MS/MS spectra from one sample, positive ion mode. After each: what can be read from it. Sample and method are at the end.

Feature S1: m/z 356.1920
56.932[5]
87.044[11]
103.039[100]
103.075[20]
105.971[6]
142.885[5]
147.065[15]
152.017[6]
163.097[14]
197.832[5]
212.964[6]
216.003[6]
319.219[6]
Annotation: Ion formula probably C14H30NO9+. Confidence 0.61. tR 240 s.
Structure candidates for C14H26O9 [M+NH4]+, most likely first: 0.22 CCOC(=O)COCCOCCOCCOCCOCC(=O)O; 0.09 COC(=O)CCOCCOCCOCCOCCOCC(=O)O; 0.08 COC(=O)COCCOCCOCCOCCOCC(=O)OC; 0.03 O=CCOCCOCCOCCOCCOCCOCC(=O)O (in silico); 0.58 none of these
Assigned peaks: 163.097 C7H15O4+; 147.065 C6H11O4+; 103.075 C5H11O2+; 103.039 C4H7O3+; 87.044 C4H7O2+

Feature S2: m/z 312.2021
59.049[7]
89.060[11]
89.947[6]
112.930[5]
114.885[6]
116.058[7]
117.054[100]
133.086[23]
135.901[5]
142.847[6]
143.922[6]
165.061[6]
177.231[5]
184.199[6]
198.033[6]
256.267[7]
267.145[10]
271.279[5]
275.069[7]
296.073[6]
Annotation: Likely formula C13H26O7 ([M+NH4]+, ion C13H30NO7+). A better scan would help confirm this. Confidence 0.80. tR 247 s.
Structure candidates for C13H26O7 [M+NH4]+, most likely first: 0.10 CCOCCOCCOCCOCCOCC(=O)OC; 0.06 CCOC(=O)CCOCCOCCOCCOCCO; 0.84 none of these
Assigned peaks: 267.145 C11H23O7+ (C2H7N lost); 133.086 C6H13O3+; 117.054 C5H9O3+; 89.060 C4H9O2+; 59.049 C3H7O+

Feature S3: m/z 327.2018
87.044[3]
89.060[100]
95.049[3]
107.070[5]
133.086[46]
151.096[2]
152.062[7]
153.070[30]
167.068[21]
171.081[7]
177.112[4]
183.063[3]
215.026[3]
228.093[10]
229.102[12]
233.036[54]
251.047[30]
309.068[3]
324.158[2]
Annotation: [M+H]+ of C14H30O8, probably heptaethylene glycol, OCCOCCOCCOCCOCCOCCOCCO. Likely class: Organooxygen compounds. Confidence 0.89. tR 259 s.
Structure candidates for C14H30O8 [M+H]+, most likely first: 0.89 heptaethylene glycol, OCCOCCOCCOCCOCCOCCOCCO; 0.11 none of these
Assigned peaks: 171.081 C12H11O+; 153.070 C12H9+; 133.086 C6H13O3+ (piece *CCOCCOCCO); 107.070 C4H11O3+ (piece *OCCOCCO); 89.060 C4H9O2+ (piece *CCOCCO)

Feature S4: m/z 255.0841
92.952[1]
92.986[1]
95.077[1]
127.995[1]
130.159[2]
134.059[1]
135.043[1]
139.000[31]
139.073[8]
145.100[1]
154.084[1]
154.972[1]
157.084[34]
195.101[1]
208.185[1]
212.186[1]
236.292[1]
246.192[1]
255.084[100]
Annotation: Likely formula C10H16O6 ([M+Na]+, ion C10H16NaO6+). A better scan would help confirm this. Confidence 0.93. tR 267 s.
Structure candidates for C10H16O6 [M+Na]+, most likely first: 0.17 4-[2,2-bis(hydroxymethyl)butoxy]-4-oxobut-2-enoic acid, CCC(CO)(CO)COC(=O)C=CC(=O)O; 0.83 none of these
Assigned peaks: 255.084 precursor; 157.084 C6H14NaO3+ (C4H2O3 lost); 139.073 C6H12NaO2+; 139.000 C4H4NaO4+

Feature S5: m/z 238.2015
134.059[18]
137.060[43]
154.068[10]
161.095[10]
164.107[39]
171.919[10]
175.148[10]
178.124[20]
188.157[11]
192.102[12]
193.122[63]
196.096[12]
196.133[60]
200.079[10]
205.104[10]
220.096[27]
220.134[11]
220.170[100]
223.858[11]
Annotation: No annotation. tR 267 s.

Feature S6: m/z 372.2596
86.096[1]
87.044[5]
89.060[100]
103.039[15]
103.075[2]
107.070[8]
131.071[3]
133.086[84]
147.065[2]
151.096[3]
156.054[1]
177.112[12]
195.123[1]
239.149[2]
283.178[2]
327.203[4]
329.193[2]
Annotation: Likely formula C16H34O8 ([M+NH4]+, ion C16H38NO8+). Likely class: Organooxygen compounds. Confidence 0.84. tR 270 s.
Structure candidates for C16H34O8 [M+NH4]+, most likely first: 0.30 CCOCCOCCOCCOCCOCCOCCOCCO; 0.05 CCC(O)COCCOCCOCCOCCOCCOCCO; 0.65 none of these
Assigned peaks: 177.112 C8H17O4+; 133.086 C6H13O3+; 107.070 C4H11O3+; 103.039 C4H7O3+; 89.060 C4H9O2+; 87.044 C4H7O2+

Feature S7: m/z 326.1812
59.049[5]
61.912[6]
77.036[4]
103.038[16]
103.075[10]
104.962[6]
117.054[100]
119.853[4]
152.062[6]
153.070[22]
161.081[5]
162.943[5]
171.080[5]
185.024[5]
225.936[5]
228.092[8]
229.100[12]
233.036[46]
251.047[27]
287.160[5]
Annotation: Ion formula probably C13H28NO8+. Another ion of the same compound would help confirm this. Confidence 0.56. tR 276 s.
Assigned peaks: 171.080 C12H11O+; 161.081 C7H13O4+; 153.070 C12H9+; 117.054 C5H9O3+; 103.075 C5H11O2+; 103.038 C4H7O3+; 59.049 C3H7O+

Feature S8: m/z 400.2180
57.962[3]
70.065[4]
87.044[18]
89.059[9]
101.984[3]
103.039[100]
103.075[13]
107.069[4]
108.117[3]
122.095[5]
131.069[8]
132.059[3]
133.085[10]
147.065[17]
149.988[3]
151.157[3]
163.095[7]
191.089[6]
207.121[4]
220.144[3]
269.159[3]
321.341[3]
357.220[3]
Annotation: Ion formula probably C16H34NO10+. Confidence 0.68. tR 287 s.
Assigned peaks: 147.065 C6H11O4+; 133.085 C6H13O3+; 131.069 C6H11O3+; 103.075 C5H11O2+; 103.039 C4H7O3+; 89.059 C4H9O2+; 87.044 C4H7O2+

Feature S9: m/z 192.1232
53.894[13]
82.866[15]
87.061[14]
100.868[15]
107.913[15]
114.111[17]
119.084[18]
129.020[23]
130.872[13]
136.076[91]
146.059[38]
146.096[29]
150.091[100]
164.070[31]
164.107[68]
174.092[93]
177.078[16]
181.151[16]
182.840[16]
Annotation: Ion formula probably C8H18NO4+. A better scan would help confirm this. tR 297 s.

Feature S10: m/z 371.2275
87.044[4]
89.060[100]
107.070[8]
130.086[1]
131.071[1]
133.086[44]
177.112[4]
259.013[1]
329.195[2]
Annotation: [M+H]+ of C16H34O9, probably Octaethylene glycol, OCCOCCOCCOCCOCCOCCOCCOCCO. Likely class: Organooxygen compounds. Confidence 0.78. tR 305 s.
Structure candidates for C16H34O9 [M+H]+, most likely first: 0.78 Octaethylene glycol, OCCOCCOCCOCCOCCOCCOCCOCCO; 0.22 none of these
Assigned peaks: 133.086 C6H13O3+ (piece *CCOCCOCCO); 107.070 C4H11O3+ (piece *OCCOCCO); 89.060 C4H9O2+ (piece *CCOCCO); 87.044 C4H7O2+

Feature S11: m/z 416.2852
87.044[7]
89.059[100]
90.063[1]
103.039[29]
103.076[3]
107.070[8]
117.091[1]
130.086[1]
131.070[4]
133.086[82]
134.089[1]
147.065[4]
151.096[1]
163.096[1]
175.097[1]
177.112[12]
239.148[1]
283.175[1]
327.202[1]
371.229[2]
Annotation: Likely formula C18H38O9 ([M+NH4]+, ion C18H42NO9+). Confidence 0.81. tR 308 s.
Structure candidates for C18H38O9 [M+NH4]+, most likely first: 0.41 3,6,9,12,15,18,21,24-octaoxahexacosan-1-ol, CCOCCOCCOCCOCCOCCOCCOCCOCCO; 0.59 none of these
Assigned peaks: 177.112 C8H17O4+; 147.065 C6H11O4+; 133.086 C6H13O3+; 131.070 C6H11O3+; 107.070 C4H11O3+; 103.039 C4H7O3+; 89.059 C4H9O2+; 87.044 C4H7O2+

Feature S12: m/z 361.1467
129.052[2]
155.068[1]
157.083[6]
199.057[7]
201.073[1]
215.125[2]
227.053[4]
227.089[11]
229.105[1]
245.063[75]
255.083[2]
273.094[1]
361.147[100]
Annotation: Likely formula C14H26O9 ([M+Na]+, ion C14H26NaO9+). Confidence 0.87. tR 311 s.
Assigned peaks: 361.147 precursor; 245.063 C8H14NaO7+; 227.089 C9H16NaO5+; 227.053 C8H12NaO6+; 199.057 C7H12NaO5+; 157.083 C6H14NaO3+

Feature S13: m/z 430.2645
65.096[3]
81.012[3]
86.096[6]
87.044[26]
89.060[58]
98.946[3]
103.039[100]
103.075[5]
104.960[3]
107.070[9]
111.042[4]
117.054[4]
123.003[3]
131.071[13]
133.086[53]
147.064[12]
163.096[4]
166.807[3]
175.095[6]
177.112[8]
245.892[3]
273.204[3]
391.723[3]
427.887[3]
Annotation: Tentatively CCOC(=O)COCCOCCOCCOCCOCCOCCOCCO (C18H36O10, [M+NH4]+). Likely class: Carboxylic acids and derivatives. Confidence 0.69. tR 316 s.
Structure candidates for C18H36O10 [M+NH4]+, most likely first: 0.69 CCOC(=O)COCCOCCOCCOCCOCCOCCOCCO; 0.05 COC(=O)CCOCCOCCOCCOCCOCCOCCOCCO; 0.26 none of these
Assigned peaks: 177.112 C8H17O4+; 147.064 C6H11O4+; 133.086 C6H13O3+; 131.071 C6H11O3+; 107.070 C4H11O3+; 103.075 C5H11O2+; 103.039 C4H7O3+; 89.060 C4H9O2+; 87.044 C4H7O2+

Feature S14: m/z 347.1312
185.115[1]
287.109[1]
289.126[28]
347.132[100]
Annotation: Ion formula probably C13H24NaO9+. Confidence 0.52. tR 326 s.
Assigned peaks: 347.132 precursor; 289.126 C11H22NaO7+ (C2H2O2 lost); 185.115 C8H18NaO3+

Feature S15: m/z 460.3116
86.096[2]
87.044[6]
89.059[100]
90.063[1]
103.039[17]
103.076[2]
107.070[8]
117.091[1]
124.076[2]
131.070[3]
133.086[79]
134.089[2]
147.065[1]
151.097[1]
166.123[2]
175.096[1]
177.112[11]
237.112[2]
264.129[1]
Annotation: Tentatively PEG-10EO, CCOCCOCCOCCOCCOCCOCCOCCOCCOCCO (C20H42O10, [M+NH4]+). Likely class: Organooxygen compounds. Confidence 0.52. tR 337 s.
Structure candidates for C20H42O10 [M+NH4]+, most likely first: 0.52 PEG-10EO, CCOCCOCCOCCOCCOCCOCCOCCOCCOCCO; 0.48 none of these
Assigned peaks: 177.112 C8H17O4+; 133.086 C6H13O3+; 107.070 C4H11O3+; 103.039 C4H7O3+; 89.059 C4H9O2+; 87.044 C4H7O2+

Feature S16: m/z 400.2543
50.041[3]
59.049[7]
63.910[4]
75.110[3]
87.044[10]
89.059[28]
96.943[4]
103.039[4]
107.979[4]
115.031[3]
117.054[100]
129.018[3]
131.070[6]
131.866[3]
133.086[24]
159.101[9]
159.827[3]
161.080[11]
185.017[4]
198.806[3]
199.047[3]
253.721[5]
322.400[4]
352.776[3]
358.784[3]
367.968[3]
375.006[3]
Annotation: Likely formula C17H34O9 ([M+NH4]+, ion C17H38NO9+). Likely class: Carboxylic acids and derivatives. Confidence 0.83. tR 345 s.
Structure candidates for C17H34O9 [M+NH4]+, most likely first: 0.50 CCOCCOCCOCCOCCOCCOCCOCC(=O)OC; 0.14 CCOC(=O)CCOCCOCCOCCOCCOCCOCCO; 0.36 none of these
Assigned peaks: 161.080 C7H13O4+; 159.101 C8H15O3+; 133.086 C6H13O3+; 131.070 C6H11O3+; 117.054 C5H9O3+; 103.039 C4H7O3+; 89.059 C4H9O2+; 87.044 C4H7O2+; 59.049 C3H7O+

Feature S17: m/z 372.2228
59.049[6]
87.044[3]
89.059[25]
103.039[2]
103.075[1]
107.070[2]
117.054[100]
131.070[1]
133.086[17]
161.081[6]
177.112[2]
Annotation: [M+NH4]+ of C15H30O9, probably COC(=O)COCCOCCOCCOCCOCCOCCO. Confidence 0.73. tR 353 s.
Structure candidates for C15H30O9 [M+NH4]+, most likely first: 0.73 COC(=O)COCCOCCOCCOCCOCCOCCO; 0.05 O=C(O)CCOCCOCCOCCOCCOCCOCCO; 0.22 none of these
Assigned peaks: 161.081 C7H13O4+; 133.086 C6H13O3+ (piece *CCOCCOCCO); 117.054 C5H9O3+; 89.059 C4H9O2+ (piece *CCOCCO); 59.049 C3H7O+

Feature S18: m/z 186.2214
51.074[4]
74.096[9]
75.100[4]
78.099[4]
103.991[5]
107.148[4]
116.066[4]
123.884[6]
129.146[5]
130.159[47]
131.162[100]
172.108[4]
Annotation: Composition C12H28N+; not identified further. Some main peaks are unassigned, so the spectrum may be mixed. tR 359 s.

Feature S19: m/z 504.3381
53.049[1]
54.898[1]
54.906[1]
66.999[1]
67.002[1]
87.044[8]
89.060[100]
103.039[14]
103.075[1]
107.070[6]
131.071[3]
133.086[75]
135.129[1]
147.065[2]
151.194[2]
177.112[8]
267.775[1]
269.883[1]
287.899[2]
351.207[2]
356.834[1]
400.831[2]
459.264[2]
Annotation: Likely formula C22H46O11 ([M+NH4]+, ion C22H50NO11+). Likely class: Organooxygen compounds. Confidence 0.85. tR 366 s.
Structure candidates for C22H46O11 [M+NH4]+, most likely first: 0.10 CCOCCOCCOCCOCCOCCOCCOCCOCCOCCOCCO; 0.07 OCCOCCOCCOCCOCCCCOCCOCCOCCOCCOCCO; 0.83 none of these
Assigned peaks: 177.112 C8H17O4+; 133.086 C6H13O3+; 107.070 C4H11O3+; 103.039 C4H7O3+; 89.060 C4H9O2+; 87.044 C4H7O2+

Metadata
Source given for the study: environmental samples
Mass spectrometer: Q Exactive
Preparation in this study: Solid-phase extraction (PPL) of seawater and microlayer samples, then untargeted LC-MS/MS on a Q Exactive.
This injection: setting: seaspray mesocosm; extract: solid-phase extraction (PPL); material: filter
Data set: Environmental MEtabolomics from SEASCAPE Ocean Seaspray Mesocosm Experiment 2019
